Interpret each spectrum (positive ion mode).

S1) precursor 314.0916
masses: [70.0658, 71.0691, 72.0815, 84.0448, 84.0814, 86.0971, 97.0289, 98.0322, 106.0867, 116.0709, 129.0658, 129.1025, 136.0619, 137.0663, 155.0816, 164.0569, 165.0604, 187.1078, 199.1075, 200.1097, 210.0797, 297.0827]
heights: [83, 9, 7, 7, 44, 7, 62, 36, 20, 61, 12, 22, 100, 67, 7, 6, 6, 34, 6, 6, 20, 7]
Tentatively 5'-Deoxy-5'-(methylsulfinyl)adenosine, C[S+]([O-])CC1OC(n2cnc3c(N)ncnc32)C(O)C1O (C11H15N5O4S, [M+H]+). A better scan would help confirm this. Confidence 0.66. Observed at 2.3 min.
Structure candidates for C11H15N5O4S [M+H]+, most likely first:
5'-Deoxy-5'-(methylsulfinyl)adenosine, C[S+]([O-])CC1OC(n2cnc3c(N)ncnc32)C(O)C1O: 66%
other: 34%
Peaks:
70.0658 C4H8N+
72.0815 C4H10N+
84.0448 C4H6NO+
84.0814 C5H10N+
86.0971 C5H12N+
97.0289 C5H5O2+
106.0867 C4H12NO2+
116.0709 C5H10NO2+ loss of C6H6N4O2S
129.0658 C5H9N2O2+ loss of C6H7N3O2S
129.1025 C6H13N2O+ loss of C5H3N3O3S
136.0619 C5H6N5+ loss of C6H10O4S
155.0816 C7H11N2O2+ loss of C4H5N3O2S
164.0569 C6H6N5O+ loss of C5H10O3S
187.1078 C8H15N2O3+ loss of C3HN3OS
199.1075 C9H15N2O3+ loss of C2HN3OS

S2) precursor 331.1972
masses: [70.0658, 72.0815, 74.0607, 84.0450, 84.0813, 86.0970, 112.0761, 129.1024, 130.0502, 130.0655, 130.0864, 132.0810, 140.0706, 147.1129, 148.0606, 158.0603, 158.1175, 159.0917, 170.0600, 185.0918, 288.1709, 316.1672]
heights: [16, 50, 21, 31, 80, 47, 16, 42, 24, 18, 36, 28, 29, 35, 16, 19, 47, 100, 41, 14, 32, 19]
Best ion formula, uncertain: C14H27N4O5+. This spectrum alone may not be enough to confirm it. Confidence 0.55. Observed at 2.4 min.
Peaks:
70.0658 C4H8N+
72.0815 C4H10N+
74.0607 C3H8NO+
84.0450 C4H6NO+
84.0813 C5H10N+
86.0970 C5H12N+
112.0761 C6H10NO+
129.1024 C6H13N2O+
130.0502 C5H8NO3+
130.0655 C9H8N+
130.0864 C6H12NO2+
132.0810 C9H10N+ loss of C5H17N3O5
140.0706 C7H10NO2+ loss of C7H17N3O3
147.1129 C6H15N2O2+ loss of C8H12N2O3
148.0606 C5H10NO4+ loss of C9H17N3O
158.0603 C10H8NO+ loss of C4H19N3O4
158.1175 C8H16NO2+ loss of C6H11N3O3
159.0917 C10H11N2+ loss of C4H16N2O5
170.0600 C11H8NO+ loss of C3H19N3O4
185.0918 C8H13N2O3+ loss of C6H14N2O2

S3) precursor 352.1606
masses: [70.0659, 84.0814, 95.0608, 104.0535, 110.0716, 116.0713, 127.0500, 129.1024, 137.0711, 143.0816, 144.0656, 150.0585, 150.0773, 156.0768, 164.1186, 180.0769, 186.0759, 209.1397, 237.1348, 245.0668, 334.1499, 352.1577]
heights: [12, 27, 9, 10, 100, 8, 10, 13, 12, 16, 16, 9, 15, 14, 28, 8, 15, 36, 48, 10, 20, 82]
Precursor loses H2O to 334.1499. Fragments with one fitting formula: 164.1186 C9H14N3+, 156.0768 C6H10N3O2+, 150.0773 C6H8N5+, 144.0656 C6H10NO3+, 143.0816 C6H11N2O2+, 137.0711 C7H9N2O+, 129.1024 C6H13N2O+, 127.0500 C5H7N2O2+, 116.0713 C5H10NO2+, 110.0716 C5H8N3+, 95.0608 C5H7N2+, 84.0814 C5H10N+. Candidate ion formulas, none certain: C15H22N5O5+ 0.38. Observed at 2.4 min.

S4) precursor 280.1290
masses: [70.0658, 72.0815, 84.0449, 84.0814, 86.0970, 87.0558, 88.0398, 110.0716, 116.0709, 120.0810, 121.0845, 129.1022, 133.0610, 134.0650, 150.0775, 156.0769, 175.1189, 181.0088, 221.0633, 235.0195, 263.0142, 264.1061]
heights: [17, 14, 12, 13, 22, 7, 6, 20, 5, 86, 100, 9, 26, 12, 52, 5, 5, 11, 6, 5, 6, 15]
Tentatively Phe-Asn, NC(=O)CC(NC(=O)C(N)Cc1ccccc1)C(=O)O or a related isomer (C13H17N3O4, [M+H]+). Confidence 0.51. Observed at 2.4 min.
Structure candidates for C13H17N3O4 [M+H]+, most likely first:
Phe-Asn, NC(=O)CC(NC(=O)C(N)Cc1ccccc1)C(=O)O: 41%
other: 59%
Peaks:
70.0658 C4H8N+
72.0815 C4H10N+
84.0449 C4H6NO+ loss of C9H12N2O3
84.0814 C5H10N+ loss of C8H8N2O4
86.0970 C5H12N+ loss of C8H6N2O4
87.0558 C3H7N2O+ loss of C10H11NO3
88.0398 C3H6NO2+ loss of C10H12N2O2
110.0716 C5H8N3+ loss of C8H10O4
116.0709 C5H10NO2+ loss of C8H8N2O2
120.0810 C8H10N+ loss of C5H8N2O4
129.1022 C6H13N2O+ loss of C7H5NO3
133.0610 C4H9N2O3+ loss of C9H9NO
156.0769 C6H10N3O2+ loss of C7H8O2

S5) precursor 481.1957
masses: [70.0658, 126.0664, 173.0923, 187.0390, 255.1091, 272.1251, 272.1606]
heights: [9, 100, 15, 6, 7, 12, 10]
Fragments with one fitting formula: 173.0923 C7H13N2O3+, 126.0664 C5H8N3O+, 70.0658 C4H8N+. Observed at 2.0 min.

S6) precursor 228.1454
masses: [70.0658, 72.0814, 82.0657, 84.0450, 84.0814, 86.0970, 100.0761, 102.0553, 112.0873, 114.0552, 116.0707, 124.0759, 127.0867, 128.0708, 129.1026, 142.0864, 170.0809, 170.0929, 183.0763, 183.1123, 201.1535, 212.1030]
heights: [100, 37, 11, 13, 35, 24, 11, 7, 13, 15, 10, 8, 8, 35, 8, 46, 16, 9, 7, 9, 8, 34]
Best ion formula, uncertain: C9H18N5O2+. This spectrum alone may not be enough to confirm it. Confidence 0.81. Observed at 2.4 min.
Peaks:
70.0658 C4H8N+ loss of C5H10N4O2
72.0814 C4H10N+ loss of C5H8N4O2
82.0657 C5H8N+ loss of C4H10N4O2
84.0450 C4H6NO+ loss of C5H12N4O
84.0814 C5H10N+ loss of C4H8N4O2
86.0970 C5H12N+ loss of C4H6N4O2
100.0761 C5H10NO+ loss of C4H8N4O
102.0553 C4H8NO2+ loss of C5H10N4
112.0873 C5H10N3+ loss of C4H8N2O2
114.0552 C5H8NO2+ loss of C4H10N4
116.0707 C5H10NO2+ loss of C4H8N4
124.0759 C7H10NO+ loss of C2H8N4O
127.0867 C6H11N2O+ loss of C3H7N3O
128.0708 C6H10NO2+ loss of C3H8N4
129.1026 C6H13N2O+ loss of C3H5N3O
142.0864 C7H12NO2+ loss of C2H6N4
170.0809 C6H10N4O2+•
170.0929 C7H12N3O2+ loss of C2H6N2

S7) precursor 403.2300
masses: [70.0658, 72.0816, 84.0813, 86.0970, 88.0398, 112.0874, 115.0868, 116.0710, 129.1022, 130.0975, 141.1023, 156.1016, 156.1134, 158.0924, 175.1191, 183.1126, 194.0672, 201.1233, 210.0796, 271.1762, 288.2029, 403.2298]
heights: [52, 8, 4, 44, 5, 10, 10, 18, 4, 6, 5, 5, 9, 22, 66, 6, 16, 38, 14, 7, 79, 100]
Tentatively aspartylleucylarginine, CC(C)CC(NC(=O)C(N)CC(=O)O)C(=O)NC(CCCN=C(N)N)C(=O)O or a related isomer (C16H30N6O6, [M+H]+). Confidence 0.52. Observed at 2.2 min.
Structure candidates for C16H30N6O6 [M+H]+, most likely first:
aspartylleucylarginine, CC(C)CC(NC(=O)C(N)CC(=O)O)C(=O)NC(CCCN=C(N)N)C(=O)O: 29%
Asp-Ile-Arg, CCC(C)C(NC(=O)C(N)CC(=O)O)C(=O)NC(CCCN=C(N)N)C(=O)O: 10%
other: 61%
Peaks:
70.0658 C4H8N+
72.0816 C4H10N+
84.0813 C5H10N+
86.0970 C5H12N+
88.0398 C3H6NO2+
112.0874 C5H10N3+
115.0868 C5H11N2O+
116.0710 C5H10NO2+
129.1022 C6H13N2O+
130.0975 C5H12N3O+
141.1023 C7H13N2O+
156.1016 C8H14NO2+
156.1134 C7H14N3O+
158.0924 C6H12N3O2+
175.1191 C6H15N4O2+
183.1126 C9H15N2O2+
201.1233 C9H17N2O3+
210.0796 C13H10N2O+•
271.1762 C12H23N4O3+ loss of C4H8N2O3
288.2029 C12H26N5O3+ loss of C4H5NO3
403.2298 C16H31N6O6+ (precursor)

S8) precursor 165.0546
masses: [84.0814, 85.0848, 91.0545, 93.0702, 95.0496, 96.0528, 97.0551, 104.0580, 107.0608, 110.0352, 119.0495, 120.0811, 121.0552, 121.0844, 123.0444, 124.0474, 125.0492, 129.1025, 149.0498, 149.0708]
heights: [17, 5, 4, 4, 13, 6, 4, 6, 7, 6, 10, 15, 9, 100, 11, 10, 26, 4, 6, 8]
Precursor loses C2H2O to 123.0444, CH2O2 to 119.0495. Fragments with one fitting formula: 123.0444 C7H7O2+, 110.0352 C4H4N3O+, 107.0608 C6H7N2+, 95.0496 C6H7O+. Observed at 2.0 min.

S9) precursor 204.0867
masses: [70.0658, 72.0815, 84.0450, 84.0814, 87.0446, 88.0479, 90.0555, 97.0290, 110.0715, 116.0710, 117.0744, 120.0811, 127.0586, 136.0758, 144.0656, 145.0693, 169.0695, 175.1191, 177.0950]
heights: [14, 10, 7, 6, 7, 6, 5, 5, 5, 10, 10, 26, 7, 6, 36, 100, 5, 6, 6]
Ion C8H14NO5+, likely [M+H]+ of C8H13NO5; structure open. Some main peaks are unassigned, so the spectrum may be mixed. Observed at 2.3 min.

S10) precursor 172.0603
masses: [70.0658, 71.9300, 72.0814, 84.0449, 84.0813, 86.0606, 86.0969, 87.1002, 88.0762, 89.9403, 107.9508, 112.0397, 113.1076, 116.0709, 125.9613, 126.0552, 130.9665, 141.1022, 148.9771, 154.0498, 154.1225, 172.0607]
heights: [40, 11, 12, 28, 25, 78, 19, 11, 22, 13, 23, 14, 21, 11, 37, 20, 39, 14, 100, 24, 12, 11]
Composition C7H10NO4+; not identified further. Observed at 2.2 min.

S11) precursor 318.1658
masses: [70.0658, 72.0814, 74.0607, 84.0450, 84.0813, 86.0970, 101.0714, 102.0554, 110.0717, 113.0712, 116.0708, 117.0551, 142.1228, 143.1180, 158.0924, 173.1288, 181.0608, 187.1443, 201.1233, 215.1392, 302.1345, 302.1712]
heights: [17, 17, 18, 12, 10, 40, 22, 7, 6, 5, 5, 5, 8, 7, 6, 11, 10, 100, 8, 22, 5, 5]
Ion C13H24N3O6+, likely [M+H]+ of C13H23N3O6; structure open. Confidence 0.80. Observed at 2.2 min.
Peaks:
70.0658 C4H8N+
72.0814 C4H10N+
74.0607 C3H8NO+
84.0450 C4H6NO+
84.0813 C5H10N+
86.0970 C5H12N+
101.0714 C4H9N2O+
102.0554 C4H8NO2+
110.0717 C5H8N3+
113.0712 C5H9N2O+
116.0708 C5H10NO2+
117.0551 C5H9O3+
142.1228 C8H16NO+ loss of C5H8N2O5
143.1180 C7H15N2O+ loss of C6H9NO5
158.0924 C6H12N3O2+ loss of C7H12O4
173.1288 C8H17N2O2+ loss of C5H7NO4
187.1443 C9H19N2O2+ loss of C4H5NO4
201.1233 C9H17N2O3+ loss of C4H7NO3
215.1392 C10H19N2O3+ loss of C3H5NO3
302.1345 C12H20N3O6+ loss of CH4

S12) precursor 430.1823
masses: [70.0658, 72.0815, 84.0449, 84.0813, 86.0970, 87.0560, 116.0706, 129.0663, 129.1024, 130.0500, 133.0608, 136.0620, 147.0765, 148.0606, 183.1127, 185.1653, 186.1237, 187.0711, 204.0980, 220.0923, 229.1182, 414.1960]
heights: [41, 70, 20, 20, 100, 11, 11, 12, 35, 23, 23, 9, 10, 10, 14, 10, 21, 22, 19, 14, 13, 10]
Fragments with one fitting formula: 147.0765 C5H11N2O3+, 136.0620 C5H6N5+, 130.0500 C5H8NO3+, 129.1024 C6H13N2O+, 129.0663 C5H9N2O2+, 116.0706 C5H10NO2+, 87.0560 C3H7N2O+, 86.0970 C5H12N+, 84.0813 C5H10N+, 84.0449 C4H6NO+, 72.0815 C4H10N+, 70.0658 C4H8N+. Candidate ion formulas, none certain: C18H28N3O9+ 0.25; C19H32N3O4S2+ 0.10. Observed at 2.3 min.

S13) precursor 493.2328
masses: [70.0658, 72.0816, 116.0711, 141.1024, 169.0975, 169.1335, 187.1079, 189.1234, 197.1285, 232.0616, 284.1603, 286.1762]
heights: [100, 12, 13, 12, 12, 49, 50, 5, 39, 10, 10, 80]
Fragments with one fitting formula: 169.1335 C9H17N2O+, 169.0975 C8H13N2O2+, 141.1024 C7H13N2O+, 116.0711 C5H10NO2+, 70.0658 C4H8N+. Observed at 2.1 min.

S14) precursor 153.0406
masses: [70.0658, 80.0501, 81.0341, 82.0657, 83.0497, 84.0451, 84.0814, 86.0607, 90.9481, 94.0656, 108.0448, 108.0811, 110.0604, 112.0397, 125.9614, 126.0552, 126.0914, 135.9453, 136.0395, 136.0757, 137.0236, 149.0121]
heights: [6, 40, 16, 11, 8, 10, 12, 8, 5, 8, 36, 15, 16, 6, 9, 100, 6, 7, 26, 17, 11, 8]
Best ion formula, uncertain: C5H5N4O2+. A better scan would help confirm this. Some main peaks are unassigned, so the spectrum may be mixed. Observed at 2.1 min.

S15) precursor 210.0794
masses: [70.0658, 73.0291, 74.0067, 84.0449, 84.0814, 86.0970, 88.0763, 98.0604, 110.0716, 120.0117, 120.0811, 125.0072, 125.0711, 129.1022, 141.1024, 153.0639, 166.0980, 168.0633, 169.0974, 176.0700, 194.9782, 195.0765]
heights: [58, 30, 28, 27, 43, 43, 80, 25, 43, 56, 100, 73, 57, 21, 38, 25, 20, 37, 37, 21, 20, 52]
Best ion formula, uncertain: C7H16NO4S+. Observed at 2.2 min.

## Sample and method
Organism or sample type: Streptomyces clavuligerus
MS platform: Q Exactive
Study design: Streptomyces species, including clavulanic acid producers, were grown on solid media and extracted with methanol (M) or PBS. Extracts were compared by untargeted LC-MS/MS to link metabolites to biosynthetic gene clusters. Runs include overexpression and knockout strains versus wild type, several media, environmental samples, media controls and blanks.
Extract: methanol
Genotype: nocE overexpression
Data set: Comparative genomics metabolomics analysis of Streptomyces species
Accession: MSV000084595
